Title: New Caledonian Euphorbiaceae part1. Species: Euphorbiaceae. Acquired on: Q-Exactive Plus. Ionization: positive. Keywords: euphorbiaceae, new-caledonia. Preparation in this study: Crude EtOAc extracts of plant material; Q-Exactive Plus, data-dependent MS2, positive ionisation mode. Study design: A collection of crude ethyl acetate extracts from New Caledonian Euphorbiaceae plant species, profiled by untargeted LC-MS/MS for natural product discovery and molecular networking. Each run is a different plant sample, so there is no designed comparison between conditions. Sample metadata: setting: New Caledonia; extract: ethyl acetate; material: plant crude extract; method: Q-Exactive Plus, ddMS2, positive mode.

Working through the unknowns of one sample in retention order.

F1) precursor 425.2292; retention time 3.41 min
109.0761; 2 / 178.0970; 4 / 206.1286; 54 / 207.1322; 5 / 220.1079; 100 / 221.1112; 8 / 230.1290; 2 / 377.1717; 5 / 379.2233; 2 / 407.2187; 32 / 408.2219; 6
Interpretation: No confident match or formula.

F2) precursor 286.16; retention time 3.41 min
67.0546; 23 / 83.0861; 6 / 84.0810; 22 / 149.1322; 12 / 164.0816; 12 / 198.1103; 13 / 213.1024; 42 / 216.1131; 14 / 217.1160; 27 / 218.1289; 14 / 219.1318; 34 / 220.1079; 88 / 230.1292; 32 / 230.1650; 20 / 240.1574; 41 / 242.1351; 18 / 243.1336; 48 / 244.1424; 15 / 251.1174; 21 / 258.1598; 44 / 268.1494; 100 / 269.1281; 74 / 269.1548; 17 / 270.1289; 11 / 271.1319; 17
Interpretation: Low-mass fragments fit 149.1322 C11H17+, 84.0810 C5H10N+, 83.0861 C6H11+, 67.0546 C5H7+. Possible markers: 84.0810 (lysine or pipecolate immonium).

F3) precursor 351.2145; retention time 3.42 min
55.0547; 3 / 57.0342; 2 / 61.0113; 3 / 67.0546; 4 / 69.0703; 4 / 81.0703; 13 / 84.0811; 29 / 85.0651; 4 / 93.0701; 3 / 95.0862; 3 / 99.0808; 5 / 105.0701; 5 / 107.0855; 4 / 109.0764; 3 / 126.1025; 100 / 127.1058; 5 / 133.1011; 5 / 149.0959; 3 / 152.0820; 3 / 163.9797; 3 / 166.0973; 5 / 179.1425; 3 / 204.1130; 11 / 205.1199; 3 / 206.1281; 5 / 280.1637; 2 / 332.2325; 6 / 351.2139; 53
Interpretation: Low-mass fragments fit 84.0811 C5H10N+, 81.0703 C6H9+. Possible markers: 84.0811 (lysine or pipecolate immonium).

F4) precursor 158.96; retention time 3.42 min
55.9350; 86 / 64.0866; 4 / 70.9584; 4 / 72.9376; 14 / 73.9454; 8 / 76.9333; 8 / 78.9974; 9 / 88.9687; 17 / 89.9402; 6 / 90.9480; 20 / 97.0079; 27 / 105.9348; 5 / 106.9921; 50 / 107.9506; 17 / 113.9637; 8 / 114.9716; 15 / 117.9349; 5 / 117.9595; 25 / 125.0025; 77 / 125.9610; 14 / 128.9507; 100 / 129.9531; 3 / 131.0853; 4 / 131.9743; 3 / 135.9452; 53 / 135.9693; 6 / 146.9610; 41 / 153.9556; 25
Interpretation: Likely inorganic or metal-containing ion.

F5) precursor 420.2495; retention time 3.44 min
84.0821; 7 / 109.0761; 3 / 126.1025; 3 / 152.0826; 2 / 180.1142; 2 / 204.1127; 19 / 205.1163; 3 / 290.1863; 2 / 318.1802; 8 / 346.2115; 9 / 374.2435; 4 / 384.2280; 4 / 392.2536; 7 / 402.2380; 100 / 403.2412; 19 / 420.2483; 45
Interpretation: No annotation.

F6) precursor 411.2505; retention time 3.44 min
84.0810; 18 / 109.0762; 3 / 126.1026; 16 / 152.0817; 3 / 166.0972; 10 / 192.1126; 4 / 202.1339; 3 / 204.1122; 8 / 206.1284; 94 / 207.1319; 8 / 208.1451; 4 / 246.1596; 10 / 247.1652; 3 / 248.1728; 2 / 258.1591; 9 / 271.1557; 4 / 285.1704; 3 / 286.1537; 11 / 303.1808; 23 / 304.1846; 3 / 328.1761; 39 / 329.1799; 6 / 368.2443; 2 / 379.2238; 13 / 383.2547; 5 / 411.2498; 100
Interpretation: The ion at 206.1284 would be the monomer if this is a proton-bound dimer. Low-mass fragments fit 166.0972 C8H12N3O+, 84.0810 C5H10N+. Possible markers: 84.0810 (lysine or pipecolate immonium).

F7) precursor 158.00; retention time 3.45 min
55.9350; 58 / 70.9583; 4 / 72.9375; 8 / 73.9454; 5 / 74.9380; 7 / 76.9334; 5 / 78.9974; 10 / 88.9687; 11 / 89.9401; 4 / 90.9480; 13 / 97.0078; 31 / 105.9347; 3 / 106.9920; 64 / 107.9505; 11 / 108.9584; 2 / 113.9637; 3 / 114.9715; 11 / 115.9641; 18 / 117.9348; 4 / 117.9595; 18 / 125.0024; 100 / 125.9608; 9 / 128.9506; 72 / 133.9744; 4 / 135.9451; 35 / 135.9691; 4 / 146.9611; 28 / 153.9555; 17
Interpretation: Likely inorganic or metal-containing ion.

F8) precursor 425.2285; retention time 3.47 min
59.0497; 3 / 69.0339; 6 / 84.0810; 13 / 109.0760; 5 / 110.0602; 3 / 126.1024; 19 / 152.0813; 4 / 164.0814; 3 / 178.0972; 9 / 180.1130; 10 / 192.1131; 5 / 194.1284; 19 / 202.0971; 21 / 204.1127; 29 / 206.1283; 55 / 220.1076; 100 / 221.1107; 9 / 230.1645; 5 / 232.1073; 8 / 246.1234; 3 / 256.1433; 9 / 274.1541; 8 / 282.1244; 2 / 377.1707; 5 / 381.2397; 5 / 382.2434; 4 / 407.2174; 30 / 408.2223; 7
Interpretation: Low-mass fragments fit 84.0810 C5H10N+, 69.0339 C4H5O+.

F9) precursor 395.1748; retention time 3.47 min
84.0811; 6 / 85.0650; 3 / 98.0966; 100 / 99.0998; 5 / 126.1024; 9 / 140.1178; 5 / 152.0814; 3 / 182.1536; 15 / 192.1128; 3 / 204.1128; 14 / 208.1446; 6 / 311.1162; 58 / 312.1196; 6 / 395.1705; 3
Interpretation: Low-mass fragments fit 140.1178 C7H14N3+, 98.0966 C6H12N+, 84.0811 C5H10N+.

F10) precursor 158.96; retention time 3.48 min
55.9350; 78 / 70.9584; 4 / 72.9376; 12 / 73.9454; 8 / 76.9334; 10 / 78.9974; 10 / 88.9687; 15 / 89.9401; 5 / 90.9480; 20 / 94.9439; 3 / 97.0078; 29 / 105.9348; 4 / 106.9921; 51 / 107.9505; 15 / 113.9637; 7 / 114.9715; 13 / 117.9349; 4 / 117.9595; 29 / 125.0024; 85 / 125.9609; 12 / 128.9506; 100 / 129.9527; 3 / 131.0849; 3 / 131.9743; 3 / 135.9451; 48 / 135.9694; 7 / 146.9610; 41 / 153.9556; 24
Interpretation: Likely inorganic or metal-containing ion.

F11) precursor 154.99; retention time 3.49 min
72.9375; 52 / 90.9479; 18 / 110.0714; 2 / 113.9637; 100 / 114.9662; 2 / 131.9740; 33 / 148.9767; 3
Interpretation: Likely inorganic or metal-containing ion.

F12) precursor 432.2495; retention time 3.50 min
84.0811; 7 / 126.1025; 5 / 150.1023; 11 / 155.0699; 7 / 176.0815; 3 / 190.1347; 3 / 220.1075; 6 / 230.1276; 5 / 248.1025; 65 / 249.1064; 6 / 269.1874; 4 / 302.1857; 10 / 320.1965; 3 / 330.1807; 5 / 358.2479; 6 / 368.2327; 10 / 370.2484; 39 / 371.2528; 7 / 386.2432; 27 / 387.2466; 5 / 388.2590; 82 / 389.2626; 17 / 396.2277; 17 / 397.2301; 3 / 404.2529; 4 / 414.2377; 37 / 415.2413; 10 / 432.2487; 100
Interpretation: Low-mass fragments fit 150.1023 C8H12N3+, 84.0811 C5H10N+.

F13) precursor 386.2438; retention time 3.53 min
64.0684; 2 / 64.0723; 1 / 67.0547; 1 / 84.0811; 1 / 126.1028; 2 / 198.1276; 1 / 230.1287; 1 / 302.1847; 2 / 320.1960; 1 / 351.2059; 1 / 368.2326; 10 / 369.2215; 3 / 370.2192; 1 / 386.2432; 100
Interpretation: Low-mass fragments fit 84.0811 C5H10N+, 67.0547 C5H7+.

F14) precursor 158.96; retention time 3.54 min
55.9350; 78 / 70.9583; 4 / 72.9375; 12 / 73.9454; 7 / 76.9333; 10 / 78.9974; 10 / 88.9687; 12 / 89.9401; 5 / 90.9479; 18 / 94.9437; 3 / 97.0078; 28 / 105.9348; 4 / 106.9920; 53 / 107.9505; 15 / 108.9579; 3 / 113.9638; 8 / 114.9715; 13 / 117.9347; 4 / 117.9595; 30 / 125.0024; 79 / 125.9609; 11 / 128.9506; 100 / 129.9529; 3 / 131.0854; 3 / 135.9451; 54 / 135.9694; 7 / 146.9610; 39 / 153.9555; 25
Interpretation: Likely inorganic or metal-containing ion.

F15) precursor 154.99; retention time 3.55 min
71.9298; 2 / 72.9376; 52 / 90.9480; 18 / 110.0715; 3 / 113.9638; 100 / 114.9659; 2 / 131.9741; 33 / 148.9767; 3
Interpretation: Likely inorganic or metal-containing ion.

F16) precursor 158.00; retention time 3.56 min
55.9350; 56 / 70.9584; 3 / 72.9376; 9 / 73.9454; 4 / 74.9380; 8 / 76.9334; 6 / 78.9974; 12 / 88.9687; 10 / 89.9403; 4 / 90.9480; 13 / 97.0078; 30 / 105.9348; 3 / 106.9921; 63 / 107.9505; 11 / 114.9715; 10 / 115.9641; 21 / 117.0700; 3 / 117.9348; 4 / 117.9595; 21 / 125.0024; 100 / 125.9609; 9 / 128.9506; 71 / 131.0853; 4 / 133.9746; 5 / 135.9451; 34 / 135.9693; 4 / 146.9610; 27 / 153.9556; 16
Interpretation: Likely inorganic or metal-containing ion.

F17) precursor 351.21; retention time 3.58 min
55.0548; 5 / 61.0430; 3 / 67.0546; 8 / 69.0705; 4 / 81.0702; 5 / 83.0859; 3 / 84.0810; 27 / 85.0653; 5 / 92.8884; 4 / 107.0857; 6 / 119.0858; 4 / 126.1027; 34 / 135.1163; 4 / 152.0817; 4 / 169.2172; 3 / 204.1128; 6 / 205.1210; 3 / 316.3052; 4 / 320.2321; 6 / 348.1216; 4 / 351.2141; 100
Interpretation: Low-mass fragments fit 152.0817 C7H10N3O+, 119.0858 C9H11+, 107.0857 C8H11+, 85.0653 C5H9O+, 84.0810 C5H10N+, 83.0859 C6H11+, 81.0702 C6H9+, 69.0705 C5H9+, 67.0546 C5H7+, 55.0548 C4H7+. Possible markers: 84.0810 (lysine or pipecolate immonium).

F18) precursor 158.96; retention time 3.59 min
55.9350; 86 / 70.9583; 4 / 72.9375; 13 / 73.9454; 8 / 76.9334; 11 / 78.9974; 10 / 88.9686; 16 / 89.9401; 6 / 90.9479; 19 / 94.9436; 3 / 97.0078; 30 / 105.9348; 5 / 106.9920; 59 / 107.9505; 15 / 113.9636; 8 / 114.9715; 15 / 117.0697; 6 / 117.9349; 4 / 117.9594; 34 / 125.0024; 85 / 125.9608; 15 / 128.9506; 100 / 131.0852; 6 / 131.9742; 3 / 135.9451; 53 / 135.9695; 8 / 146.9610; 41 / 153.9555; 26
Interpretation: Likely inorganic or metal-containing ion.

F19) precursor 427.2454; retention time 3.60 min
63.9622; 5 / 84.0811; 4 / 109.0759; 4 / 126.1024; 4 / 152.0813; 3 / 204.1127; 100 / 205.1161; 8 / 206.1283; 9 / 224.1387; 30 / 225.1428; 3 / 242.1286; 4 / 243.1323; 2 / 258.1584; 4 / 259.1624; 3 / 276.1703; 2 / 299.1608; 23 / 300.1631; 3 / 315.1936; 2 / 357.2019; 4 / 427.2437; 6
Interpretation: Not annotated.
